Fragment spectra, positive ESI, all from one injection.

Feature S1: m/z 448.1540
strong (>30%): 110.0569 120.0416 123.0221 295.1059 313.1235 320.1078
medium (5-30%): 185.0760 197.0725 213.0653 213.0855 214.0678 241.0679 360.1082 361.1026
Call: Tentative composition C26H23FNO5+. This scan alone may not settle the call. Elutes at 285 s.

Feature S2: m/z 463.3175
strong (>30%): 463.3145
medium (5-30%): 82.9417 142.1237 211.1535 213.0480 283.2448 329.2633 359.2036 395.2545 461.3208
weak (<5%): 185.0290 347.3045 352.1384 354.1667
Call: Tentative composition C29H44NaO3+. This ion alone may not settle the call. Elutes at 458 s.

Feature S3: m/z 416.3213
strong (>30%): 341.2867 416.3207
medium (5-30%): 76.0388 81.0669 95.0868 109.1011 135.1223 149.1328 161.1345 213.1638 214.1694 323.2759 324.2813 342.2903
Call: Neutral losses: C2H5NO2 to 341.2867. Low-mass fragments fit 109.1011 C8H13+, 76.0388 C2H6NO2+. Elutes at 570 s.

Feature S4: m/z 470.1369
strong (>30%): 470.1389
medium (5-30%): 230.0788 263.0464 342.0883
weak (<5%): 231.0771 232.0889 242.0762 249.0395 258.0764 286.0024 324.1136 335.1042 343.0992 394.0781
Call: Ranked ion formulas (unconfirmed): C23H24N3O6S+ (score 0.17, explains 85%). Elutes at 286 s.

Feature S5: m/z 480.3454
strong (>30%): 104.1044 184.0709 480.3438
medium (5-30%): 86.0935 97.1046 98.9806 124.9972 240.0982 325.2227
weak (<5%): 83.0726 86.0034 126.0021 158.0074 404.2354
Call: Ion formula C24H51NO6P+; adduct and structure open. Elutes at 301 s.

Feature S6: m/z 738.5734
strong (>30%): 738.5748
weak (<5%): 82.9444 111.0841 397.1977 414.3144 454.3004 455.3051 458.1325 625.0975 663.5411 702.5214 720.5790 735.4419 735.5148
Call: Neutral losses: C2H5NO2 to 663.5411. Elutes at 593 s.

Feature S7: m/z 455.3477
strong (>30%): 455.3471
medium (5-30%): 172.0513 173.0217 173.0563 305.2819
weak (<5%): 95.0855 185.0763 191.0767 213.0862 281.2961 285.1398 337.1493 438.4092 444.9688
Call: Tentative composition C28H48NaO3+. This ion alone may not settle the call. Elutes at 429 s.

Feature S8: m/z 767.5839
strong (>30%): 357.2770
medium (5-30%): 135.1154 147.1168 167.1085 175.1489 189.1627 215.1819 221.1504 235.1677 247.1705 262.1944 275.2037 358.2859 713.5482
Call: Tentatively CC(CCC(=O)OC1CCC2(C)C(CCC3C2CC(O)C2(C)C(C(C)CCC(=O)O)CCC32)C1)C1CCC2C3CCC4CC(O)CCC4(C)C3CC(O)C12C or a related isomer (C48H78O7, [M+H]+). (p = 0.52). Elutes at 456 s.
Fragment ions: 713.5482: C48H73O4+ (3 H2O lost); 358.2859: C24H38O2+•; 357.2770: C24H37O2+; 235.1677: C15H23O2+; 189.1627: C14H21+; 135.1154: C10H15+
Possible structures for C48H78O7 [M+H]+ (probability): CC(CCC(=O)OC1CCC2(C)C(C1)CC(O)C1C2CCC2(C)C(C(C)CCC(=O)O)CCC12)C1CCC2C3C(O)CC4CC(O)CCC4(C)C3CCC12C 0.12; CC(CCC(=O)OC1CCC2(C)C(CCC3C2CC(O)C2(C)C(C(C)CCC(=O)O)CCC32)C1)C1CCC2C3CCC4CC(O)CCC4(C)C3CC(O)C12C 0.08; CC(CCC(=O)O)C1CCC2C3C(O)CC4CC(OC(=O)CCC(C)C5CCC6C7CCC8CC(O)CCC8(C)C7CC(O)C56C)CCC4(C)C3CCC12C 0.03; CC(CCC(=O)OC1CCC2(C)C(C1)CC(O)C1C2CCC2(C)C(C(C)CCC(=O)O)CCC12)C1CCC2C3CC(O)C4CC(O)CCC4(C)C3CCC12C 0.03; CC(CCC(=O)OC1CC2CC(O)CCC2(C)C2CCC3(C)C(C(C)CCC(=O)O)CCC3C12)C1CCC2C3C(O)CC4CC(O)CCC4(C)C3CCC12C 0.03; not listed 0.71

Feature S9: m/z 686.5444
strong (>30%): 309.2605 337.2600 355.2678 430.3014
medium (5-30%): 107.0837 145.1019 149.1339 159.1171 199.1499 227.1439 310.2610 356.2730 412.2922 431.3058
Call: Unknown. Elutes at 534 s.

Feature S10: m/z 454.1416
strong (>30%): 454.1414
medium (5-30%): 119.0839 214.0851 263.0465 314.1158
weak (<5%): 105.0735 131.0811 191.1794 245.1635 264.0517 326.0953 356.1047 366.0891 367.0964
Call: Low-mass fragments fit 119.0839 C9H11+. Ranked ion formulas (unconfirmed): C23H24N3O5S+ (score 0.21, explains 87%). Elutes at 302 s.

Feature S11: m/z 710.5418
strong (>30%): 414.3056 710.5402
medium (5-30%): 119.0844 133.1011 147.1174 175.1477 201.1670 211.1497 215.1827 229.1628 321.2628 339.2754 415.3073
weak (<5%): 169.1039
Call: Low-mass fragments fit 133.1011 C10H13+, 119.0844 C9H11+. Elutes at 556 s.

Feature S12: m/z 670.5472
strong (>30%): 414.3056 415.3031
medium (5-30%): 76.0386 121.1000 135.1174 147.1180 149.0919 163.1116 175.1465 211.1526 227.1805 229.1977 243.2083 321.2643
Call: Low-mass fragments fit 163.1116 C11H15O+, 121.1000 C9H13+, 76.0386 C2H6NO2+. Elutes at 541 s.

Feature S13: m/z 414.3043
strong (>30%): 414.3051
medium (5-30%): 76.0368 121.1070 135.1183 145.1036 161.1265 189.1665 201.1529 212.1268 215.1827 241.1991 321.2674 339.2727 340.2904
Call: No annotation. Elutes at 552 s.

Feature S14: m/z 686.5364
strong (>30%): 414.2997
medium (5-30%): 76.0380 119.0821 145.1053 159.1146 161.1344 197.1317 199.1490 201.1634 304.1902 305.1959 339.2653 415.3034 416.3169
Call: Likely formula C42H71NO6 ([M+H]+, ion C42H72NO6+). This scan alone may not settle the call. (p = 0.84). Elutes at 523 s.
Fragment ions: 414.2997: C26H40NO3+; 339.2653: C24H35O+; 304.1902: C18H26NO3+; 201.1634: C15H21+; 197.1317: C15H17+; 76.0380: C2H6NO2+
Possible structures for C42H71NO6 [M+H]+ (probability): CCCCCCCCCCCCCCCC(=O)OC1CCC2(C)C(CCC3C2CC(=O)C2(C)C(C(C)CCC(=O)NCC(=O)O)CCC32)C1 (in silico) 0.17; not listed 0.83

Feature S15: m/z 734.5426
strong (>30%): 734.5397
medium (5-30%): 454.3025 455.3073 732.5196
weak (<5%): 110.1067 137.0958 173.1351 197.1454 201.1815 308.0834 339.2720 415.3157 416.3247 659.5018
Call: Low-mass fragments fit 137.0958 C9H13O+. Elutes at 528 s.

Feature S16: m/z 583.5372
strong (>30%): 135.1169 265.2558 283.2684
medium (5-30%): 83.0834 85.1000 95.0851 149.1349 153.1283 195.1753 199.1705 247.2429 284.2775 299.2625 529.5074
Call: Low-mass fragments fit 95.0851 C7H11+, 85.1000 C6H13+. Elutes at 553 s.

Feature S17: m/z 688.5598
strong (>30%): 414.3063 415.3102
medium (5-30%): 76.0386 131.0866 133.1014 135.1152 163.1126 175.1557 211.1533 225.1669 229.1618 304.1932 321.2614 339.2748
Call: Low-mass fragments fit 135.1152 C10H15+, 76.0386 C2H6NO2+. Elutes at 557 s.

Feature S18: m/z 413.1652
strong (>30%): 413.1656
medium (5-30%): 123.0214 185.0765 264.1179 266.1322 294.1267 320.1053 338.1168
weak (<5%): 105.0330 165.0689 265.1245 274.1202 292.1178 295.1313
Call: No annotation. Elutes at 304 s.

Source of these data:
Source: Homo sapiens
Instrument: maXis
Study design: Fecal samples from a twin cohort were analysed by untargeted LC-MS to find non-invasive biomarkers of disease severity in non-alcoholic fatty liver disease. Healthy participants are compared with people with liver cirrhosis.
Extract: methanol-water (1:1)
Method: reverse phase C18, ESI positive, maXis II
Clinical group: healthy
Material: feces
Data set: twin study
